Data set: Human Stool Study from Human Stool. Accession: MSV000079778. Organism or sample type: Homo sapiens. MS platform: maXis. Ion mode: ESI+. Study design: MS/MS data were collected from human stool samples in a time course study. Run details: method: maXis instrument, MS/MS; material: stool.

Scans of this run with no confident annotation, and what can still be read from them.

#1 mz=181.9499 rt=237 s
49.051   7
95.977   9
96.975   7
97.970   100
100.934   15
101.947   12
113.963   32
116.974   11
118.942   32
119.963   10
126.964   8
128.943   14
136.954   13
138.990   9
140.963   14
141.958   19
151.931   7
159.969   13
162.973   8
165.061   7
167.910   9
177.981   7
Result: Likely inorganic or metal-containing ion. This scan alone may not settle the call.

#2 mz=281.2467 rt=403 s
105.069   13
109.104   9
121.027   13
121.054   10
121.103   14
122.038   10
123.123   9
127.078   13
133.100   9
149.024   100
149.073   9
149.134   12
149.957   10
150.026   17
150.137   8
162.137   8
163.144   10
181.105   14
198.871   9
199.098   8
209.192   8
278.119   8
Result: Ion formula probably C18H33O2+. Much of the strong signal is not assigned to this ion.

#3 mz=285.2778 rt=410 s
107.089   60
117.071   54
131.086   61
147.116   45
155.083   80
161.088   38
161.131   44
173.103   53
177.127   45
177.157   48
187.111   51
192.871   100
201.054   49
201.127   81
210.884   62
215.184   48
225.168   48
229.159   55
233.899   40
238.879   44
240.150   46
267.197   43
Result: Ion formula probably C18H37O2+. This scan alone may not settle the call. Much of the strong signal is not assigned to this ion.

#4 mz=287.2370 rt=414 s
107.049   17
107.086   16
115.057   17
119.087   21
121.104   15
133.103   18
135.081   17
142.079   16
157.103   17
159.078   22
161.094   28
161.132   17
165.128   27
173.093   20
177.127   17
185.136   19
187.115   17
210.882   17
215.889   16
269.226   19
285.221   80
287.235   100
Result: Ion formula C20H31O+; adduct and structure open.

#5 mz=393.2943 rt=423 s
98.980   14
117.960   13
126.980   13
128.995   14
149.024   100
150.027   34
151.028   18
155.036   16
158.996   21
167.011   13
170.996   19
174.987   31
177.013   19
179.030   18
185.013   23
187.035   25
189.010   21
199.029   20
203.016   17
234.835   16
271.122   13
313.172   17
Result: Ion formula probably C22H42NaO4+. This scan alone may not settle the call. Much of the strong signal is not assigned to this ion.

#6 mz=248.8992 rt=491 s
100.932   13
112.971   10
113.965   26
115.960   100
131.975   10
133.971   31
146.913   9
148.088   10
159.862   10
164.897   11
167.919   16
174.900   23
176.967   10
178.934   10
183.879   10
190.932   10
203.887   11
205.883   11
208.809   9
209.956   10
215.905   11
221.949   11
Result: Losses from the precursor: C2H2O3 to 174.900.

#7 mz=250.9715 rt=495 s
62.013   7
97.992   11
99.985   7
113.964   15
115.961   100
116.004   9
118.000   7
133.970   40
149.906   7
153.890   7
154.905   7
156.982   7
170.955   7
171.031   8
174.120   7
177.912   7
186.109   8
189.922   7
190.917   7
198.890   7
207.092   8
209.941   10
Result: Formula candidates: C7H8ClN2O2S2+ (score 0.17, explains 59%).

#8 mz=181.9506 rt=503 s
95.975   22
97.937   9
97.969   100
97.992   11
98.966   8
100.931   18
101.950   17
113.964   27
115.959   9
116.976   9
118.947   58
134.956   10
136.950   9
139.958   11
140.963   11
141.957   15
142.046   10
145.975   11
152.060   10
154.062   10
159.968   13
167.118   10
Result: Likely inorganic or metal-containing ion. This scan alone may not settle the call.

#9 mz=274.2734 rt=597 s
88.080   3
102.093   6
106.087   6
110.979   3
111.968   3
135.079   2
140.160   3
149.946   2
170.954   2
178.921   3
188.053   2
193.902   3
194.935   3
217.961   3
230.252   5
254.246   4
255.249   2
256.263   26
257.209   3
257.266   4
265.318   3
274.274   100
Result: Ion formula probably C16H36NO2+.
Peak assignments: 102.093 C5H12NO+; 106.087 C4H12NO2+; 256.263 C16H34NO+ (H2O lost); 274.274 precursor
Possible structures (probability): Palmitic acid, CCCCCCCCCCCCCCCC(=O)O as [M+NH4]+ (18%); Lauryldiethanolamine, CCCCCCCCCCCCN(CCO)CCO as [M+H]+ (5%); not listed (77%)

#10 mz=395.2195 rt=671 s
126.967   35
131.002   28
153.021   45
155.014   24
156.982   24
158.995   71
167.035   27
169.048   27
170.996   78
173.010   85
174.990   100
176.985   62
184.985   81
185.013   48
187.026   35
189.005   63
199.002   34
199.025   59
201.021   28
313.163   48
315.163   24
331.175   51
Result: Likely metal adduct ion. This scan alone may not settle the call.

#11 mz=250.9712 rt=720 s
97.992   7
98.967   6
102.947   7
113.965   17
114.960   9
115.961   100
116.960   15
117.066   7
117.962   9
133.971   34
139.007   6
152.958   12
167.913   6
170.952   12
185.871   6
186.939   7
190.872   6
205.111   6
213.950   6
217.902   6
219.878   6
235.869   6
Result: Formula candidates: C7H8ClN2O2S2+ (score 0.27, explains 57%).

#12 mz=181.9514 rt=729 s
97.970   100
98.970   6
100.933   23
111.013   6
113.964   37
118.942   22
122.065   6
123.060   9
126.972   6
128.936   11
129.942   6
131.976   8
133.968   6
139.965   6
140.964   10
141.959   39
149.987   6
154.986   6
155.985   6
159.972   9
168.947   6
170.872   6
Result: Likely inorganic or metal-containing ion.

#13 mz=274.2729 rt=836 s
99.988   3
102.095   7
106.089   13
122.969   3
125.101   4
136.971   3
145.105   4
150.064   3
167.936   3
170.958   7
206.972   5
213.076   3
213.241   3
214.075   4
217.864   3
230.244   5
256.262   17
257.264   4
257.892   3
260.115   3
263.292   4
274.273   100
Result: Ion formula probably C16H36NO2+.

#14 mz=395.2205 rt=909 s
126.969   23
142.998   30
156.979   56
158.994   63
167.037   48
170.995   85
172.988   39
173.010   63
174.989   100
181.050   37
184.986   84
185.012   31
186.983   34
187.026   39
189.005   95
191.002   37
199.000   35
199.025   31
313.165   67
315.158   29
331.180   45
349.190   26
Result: Likely metal adduct ion. This scan alone may not settle the call.

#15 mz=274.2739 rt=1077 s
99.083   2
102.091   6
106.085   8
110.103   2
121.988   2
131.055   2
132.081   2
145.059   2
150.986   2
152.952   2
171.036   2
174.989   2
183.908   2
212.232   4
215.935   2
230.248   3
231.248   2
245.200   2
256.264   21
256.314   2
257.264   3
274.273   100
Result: Ion formula probably C16H36NO2+.
Peak assignments: 102.091 C5H12NO+; 106.085 C4H12NO2+; 230.248 C14H32NO+ (C2H4O lost); 256.264 C16H34NO+ (H2O lost); 274.273 precursor
Possible structures (probability): Palmitic acid, CCCCCCCCCCCCCCCC(=O)O as [M+NH4]+ (10%); Lauryldiethanolamine, CCCCCCCCCCCCN(CCO)CCO as [M+H]+ (4%); not listed (86%)

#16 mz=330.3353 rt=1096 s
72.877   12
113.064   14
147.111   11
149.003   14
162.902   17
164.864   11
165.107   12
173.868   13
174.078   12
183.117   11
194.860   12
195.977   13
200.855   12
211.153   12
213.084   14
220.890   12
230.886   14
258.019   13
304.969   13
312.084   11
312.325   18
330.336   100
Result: Ion formula probably C20H44NO2+. This scan alone may not settle the call. Much of the strong signal is not assigned to this ion.

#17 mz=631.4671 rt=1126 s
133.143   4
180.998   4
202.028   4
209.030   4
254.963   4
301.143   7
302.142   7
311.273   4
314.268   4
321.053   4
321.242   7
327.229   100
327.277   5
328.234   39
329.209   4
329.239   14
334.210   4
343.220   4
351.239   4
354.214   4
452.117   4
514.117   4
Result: Formula candidates: C37H63N2O6+ (score 0.10, explains 89%).

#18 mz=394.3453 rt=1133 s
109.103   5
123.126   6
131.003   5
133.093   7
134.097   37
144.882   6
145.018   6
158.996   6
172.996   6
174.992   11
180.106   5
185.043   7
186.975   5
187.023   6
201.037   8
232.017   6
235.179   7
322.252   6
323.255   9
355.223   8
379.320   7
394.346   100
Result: Ion formula probably C28H44N+. This scan alone may not settle the call.

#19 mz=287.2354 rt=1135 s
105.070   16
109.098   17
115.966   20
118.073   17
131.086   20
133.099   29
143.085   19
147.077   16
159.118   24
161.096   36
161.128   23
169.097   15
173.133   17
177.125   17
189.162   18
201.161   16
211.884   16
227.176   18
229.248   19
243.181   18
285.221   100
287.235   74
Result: Ion formula probably C20H31O+.

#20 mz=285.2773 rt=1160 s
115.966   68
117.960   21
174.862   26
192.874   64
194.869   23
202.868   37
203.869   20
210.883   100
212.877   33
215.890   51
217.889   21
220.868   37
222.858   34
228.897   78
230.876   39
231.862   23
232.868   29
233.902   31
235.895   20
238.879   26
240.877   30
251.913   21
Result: Likely inorganic or metal-containing ion. This scan alone may not settle the call.
